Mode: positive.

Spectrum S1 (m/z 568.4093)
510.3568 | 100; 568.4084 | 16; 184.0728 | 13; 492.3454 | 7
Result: Formula candidates: C34H54N3O4+ 0.12. Retention time: 112 s.

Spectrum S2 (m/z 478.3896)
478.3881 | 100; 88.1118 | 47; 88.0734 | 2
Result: Best ion formula, uncertain: C29H52NO4+. Class: Steroids and steroid derivatives. Retention time: 137 s.
Peaks:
88.1118 C5H14N+
478.3881 precursor

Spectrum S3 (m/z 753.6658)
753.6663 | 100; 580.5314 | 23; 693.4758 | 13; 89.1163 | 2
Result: Best ion formula, uncertain: C50H90O2P+. Retention time: 568 s.

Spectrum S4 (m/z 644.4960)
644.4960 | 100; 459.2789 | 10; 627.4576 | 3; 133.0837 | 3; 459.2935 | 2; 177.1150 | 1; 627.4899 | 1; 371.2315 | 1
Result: [M+NH4]+ of C32H66O11; a weak lead is CCCCCCCCCCCCOCCOCCOCCOCCOCCOCCOCCOCCOCCOCCO or something close to it. Class: Organooxygen compounds. Retention time: 102 s.
Ranked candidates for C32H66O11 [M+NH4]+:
0.35 CCCCCCCCCCCCOCCOCCOCCOCCOCCOCCOCCOCCOCCOCCO
0.03 CCCCCCCCCCC(C)OCCOCCOCCOCCOCCOCCOCCOCCOCCOCCO (in silico)
0.62 none of these
Peaks:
459.2789 C20H43O11+
644.4960 precursor

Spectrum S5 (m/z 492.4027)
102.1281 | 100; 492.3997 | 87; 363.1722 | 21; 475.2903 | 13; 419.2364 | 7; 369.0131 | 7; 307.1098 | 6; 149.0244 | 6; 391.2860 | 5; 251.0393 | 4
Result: Formula candidates: C30H54NO4+ 0.33. Fragments with one fitting formula: 102.1281 C6H16N+. Retention time: 385 s.

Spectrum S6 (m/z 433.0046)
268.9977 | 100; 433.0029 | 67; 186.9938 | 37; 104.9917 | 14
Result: Reads as salt cluster ion (C10H15O10Na6+). Retention time: 22 s.

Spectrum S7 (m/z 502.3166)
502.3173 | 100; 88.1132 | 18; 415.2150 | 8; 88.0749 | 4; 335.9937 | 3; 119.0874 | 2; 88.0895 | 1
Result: Fragments with one fitting formula: 88.1132 C5H14N+, 88.0749 C4H10NO+. Retention time: 32 s.

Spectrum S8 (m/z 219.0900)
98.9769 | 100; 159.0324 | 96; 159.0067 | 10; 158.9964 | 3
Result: Reads as metal adduct ion. Retention time: 141 s.

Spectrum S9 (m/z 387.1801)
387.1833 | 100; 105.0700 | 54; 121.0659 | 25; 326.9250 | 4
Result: Ion C22H27O6+, likely [M+H]+ of C22H26O6; structure open. Retention time: 37 s.
Ranked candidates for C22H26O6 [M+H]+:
0.46 Cc1ccc(C2OC3COC(c4ccc(C)cc4)OC3C(C(O)CO)O2)cc1
0.07 Cc1ccc(C2OC3COC(c4ccccc4C)OC3C(C(O)CO)O2)cc1
0.06 Cc1ccccc1C1OC2COC(c3ccccc3C)OC2C(C(O)CO)O1
0.05 Cc1cccc(C2OC3COC(c4cccc(C)c4)OC3C(C(O)CO)O2)c1
0.36 none of these
Peaks:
105.0700 C8H9+
121.0659 C8H9O+
387.1833 precursor

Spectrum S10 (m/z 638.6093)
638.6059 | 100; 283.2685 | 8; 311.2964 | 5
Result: Best ion formula, uncertain: C40H80NO4+. A better scan would help confirm this. Retention time: 454 s.

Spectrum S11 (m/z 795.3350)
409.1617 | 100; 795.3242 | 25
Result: Best ion formula, uncertain: C44H52NaO12+. Another ion of the same compound would help confirm this. Retention time: 33 s.

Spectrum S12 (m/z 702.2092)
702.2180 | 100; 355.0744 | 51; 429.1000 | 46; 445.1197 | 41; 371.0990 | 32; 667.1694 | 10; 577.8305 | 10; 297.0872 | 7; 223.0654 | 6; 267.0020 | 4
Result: Reads as siloxane background ion. A better scan would help confirm this. Retention time: 290 s.

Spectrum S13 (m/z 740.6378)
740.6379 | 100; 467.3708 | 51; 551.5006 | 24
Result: Best ion formula, uncertain: C44H86NO7+. Retention time: 504 s.
Peaks:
467.3708 C28H51O5+
551.5006 C35H67O4+
740.6379 precursor

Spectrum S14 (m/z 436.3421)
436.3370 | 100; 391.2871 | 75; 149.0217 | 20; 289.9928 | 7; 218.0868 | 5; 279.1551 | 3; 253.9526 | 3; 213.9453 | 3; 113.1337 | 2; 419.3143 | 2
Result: Formula candidates: C26H46NO4+ 0.66. Precursor loses C2H7N to 391.2871. Retention time: 163 s.

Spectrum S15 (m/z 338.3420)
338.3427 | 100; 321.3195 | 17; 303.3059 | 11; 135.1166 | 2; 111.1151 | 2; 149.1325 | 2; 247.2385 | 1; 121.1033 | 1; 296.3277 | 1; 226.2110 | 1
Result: Ion formula C22H44NO+; adduct and structure open. Retention time: 270 s.

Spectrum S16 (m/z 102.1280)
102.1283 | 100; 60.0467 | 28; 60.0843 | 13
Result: Best ion formula, uncertain: C6H16N+. Retention time: 6 s.

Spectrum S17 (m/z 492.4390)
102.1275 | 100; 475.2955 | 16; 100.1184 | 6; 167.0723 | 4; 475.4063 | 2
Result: Best ion formula, uncertain: C31H58NO3+. Retention time: 492 s.

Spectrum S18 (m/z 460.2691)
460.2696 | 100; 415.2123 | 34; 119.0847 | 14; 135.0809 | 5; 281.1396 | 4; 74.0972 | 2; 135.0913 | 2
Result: Best ion formula, uncertain: C26H38NO6+. Retention time: 35 s.
Peaks:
74.0972 C4H12N+
119.0847 C9H11+
135.0809 C9H11O+
281.1396 C15H21O5+
415.2123 C24H31O6+ (loss of C2H7N)
460.2696 precursor

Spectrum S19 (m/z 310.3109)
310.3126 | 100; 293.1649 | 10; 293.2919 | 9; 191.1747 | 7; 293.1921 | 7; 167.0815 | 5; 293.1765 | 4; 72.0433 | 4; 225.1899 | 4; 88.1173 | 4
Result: Best ion formula, uncertain: C20H40NO+. This spectrum alone may not be enough to confirm it. Retention time: 213 s.

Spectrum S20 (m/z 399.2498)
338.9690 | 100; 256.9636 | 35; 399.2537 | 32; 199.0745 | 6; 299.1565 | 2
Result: Best ion formula, uncertain: C18H40O7P+. Much of the strong signal is not assigned to this ion. Retention time: 125 s.

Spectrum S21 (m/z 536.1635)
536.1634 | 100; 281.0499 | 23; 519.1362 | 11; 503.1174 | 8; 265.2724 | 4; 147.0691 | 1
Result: Reads as siloxane background ion. A better scan would help confirm this. Retention time: 416 s.

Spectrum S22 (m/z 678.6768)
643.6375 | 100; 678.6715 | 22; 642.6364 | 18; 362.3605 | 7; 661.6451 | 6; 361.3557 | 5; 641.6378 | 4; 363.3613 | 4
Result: Best ion formula, uncertain: C44H88NO3+. Retention time: 556 s.
Peaks:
643.6375 C44H83O2+ (loss of H2O + NH3)
661.6451 C44H85O3+ (loss of NH3)
678.6715 precursor

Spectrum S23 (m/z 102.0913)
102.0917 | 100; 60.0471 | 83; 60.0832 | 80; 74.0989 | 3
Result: Ion formula C5H12NO+; adduct and structure open. Retention time: 412 s.

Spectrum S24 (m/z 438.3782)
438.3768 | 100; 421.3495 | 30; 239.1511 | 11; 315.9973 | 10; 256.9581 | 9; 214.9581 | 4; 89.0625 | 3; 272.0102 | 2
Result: Ion formula C23H52NO6+; adduct and structure open. A better scan would help confirm this. Retention time: 129 s.

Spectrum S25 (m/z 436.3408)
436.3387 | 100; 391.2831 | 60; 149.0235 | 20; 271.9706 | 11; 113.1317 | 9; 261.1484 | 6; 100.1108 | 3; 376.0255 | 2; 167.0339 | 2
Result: Precursor loses C2H7N to 391.2831. Fragments with one fitting formula: 113.1317 C8H17+. Retention time: 228 s.

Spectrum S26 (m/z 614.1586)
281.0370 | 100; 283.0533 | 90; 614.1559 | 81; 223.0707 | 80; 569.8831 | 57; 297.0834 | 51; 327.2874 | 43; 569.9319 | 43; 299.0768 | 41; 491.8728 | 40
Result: Formula candidates: C26H29N3NaO13+ 0.09. Retention time: 318 s.

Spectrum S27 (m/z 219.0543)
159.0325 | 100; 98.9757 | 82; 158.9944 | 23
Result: Reads as metal adduct ion. Retention time: 154 s.

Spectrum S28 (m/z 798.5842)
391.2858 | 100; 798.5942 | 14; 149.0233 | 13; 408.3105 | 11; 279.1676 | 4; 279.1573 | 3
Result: Ion C48H80NO8+, likely [2M+NH4]+ of C24H38O4; structure open. Class: Benzene and substituted derivatives. Another ion of the same compound would help confirm this. Retention time: 184 s.
Peaks:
149.0233 C8H5O3+
391.2858 C24H39O4+
408.3105 C24H42NO4+
798.5942 precursor

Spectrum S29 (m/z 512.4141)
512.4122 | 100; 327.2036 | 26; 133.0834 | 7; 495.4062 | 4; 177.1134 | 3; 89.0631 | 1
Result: Ion C26H58NO8+, likely [M+NH4]+ of C26H54O8; structure open. Retention time: 158 s.
Ranked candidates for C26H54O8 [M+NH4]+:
0.15 Dodecylheptaglycol, CCCCCCCCCCCCOCCOCCOCCOCCOCCOCCOCCO
0.04 CCCCCCCCCCC(C)OCCOCCOCCOCCOCCOCCOCCO (in silico)
0.81 none of these
Peaks:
177.1134 C8H17O4+
327.2036 C14H31O8+
512.4122 precursor

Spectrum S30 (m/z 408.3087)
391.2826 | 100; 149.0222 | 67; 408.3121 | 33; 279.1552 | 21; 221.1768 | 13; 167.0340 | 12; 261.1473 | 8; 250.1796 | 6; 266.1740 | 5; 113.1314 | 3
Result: Ion C24H42NO4+, likely [M+NH4]+ of C24H38O4; structure open. Class: Benzene and substituted derivatives. Retention time: 180 s.
Ranked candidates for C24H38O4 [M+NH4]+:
0.30 Bis(2-ethylhexyl) terephthalate, CCCCC(CC)COC(=O)c1ccc(C(=O)OCC(CC)CCCC)cc1
0.09 bis(2-ethylhexyl) benzene-1,3-dicarboxylate, CCCCC(CC)COC(=O)c1cccc(C(=O)OCC(CC)CCCC)c1
0.06 dioctyl benzene-1,4-dicarboxylate, CCCCCCCCOC(=O)c1ccc(C(=O)OCCCCCCCC)cc1
0.04 bis(6-methylheptyl) benzene-1,3-dicarboxylate, CC(C)CCCCCOC(=O)c1cccc(C(=O)OCCCCCC(C)C)c1
0.04 dioctyl benzene-1,3-dicarboxylate, CCCCCCCCOC(=O)c1cccc(C(=O)OCCCCCCCC)c1
0.47 none of these
Peaks:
167.0340 C8H7O4+
221.1768 C14H23NO+•
250.1796 C15H24NO2+
266.1740 C15H24NO3+
391.2826 C24H39O4+ (loss of NH3)
408.3121 precursor

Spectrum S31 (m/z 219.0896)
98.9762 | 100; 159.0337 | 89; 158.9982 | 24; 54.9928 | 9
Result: Reads as metal adduct ion. Retention time: 55 s.

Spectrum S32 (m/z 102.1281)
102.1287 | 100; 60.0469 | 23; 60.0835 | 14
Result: Best ion formula, uncertain: C6H16N+. Retention time: 138 s.

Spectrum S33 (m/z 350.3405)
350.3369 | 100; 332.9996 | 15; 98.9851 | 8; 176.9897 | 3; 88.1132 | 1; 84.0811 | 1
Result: Fragments with one fitting formula: 88.1132 C5H14N+, 84.0811 C5H10N+. Retention time: 205 s.

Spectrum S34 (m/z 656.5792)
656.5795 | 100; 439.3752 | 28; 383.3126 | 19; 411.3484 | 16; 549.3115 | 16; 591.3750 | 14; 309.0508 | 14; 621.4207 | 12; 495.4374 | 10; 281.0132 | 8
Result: Best ion formula, uncertain: C39H78NO6+. A better scan would help confirm this. Retention time: 529 s.

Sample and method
Organism or sample type: Rattus norvegicus
Sample: material: lipid standards; method: positive mode; run type: standard
Project: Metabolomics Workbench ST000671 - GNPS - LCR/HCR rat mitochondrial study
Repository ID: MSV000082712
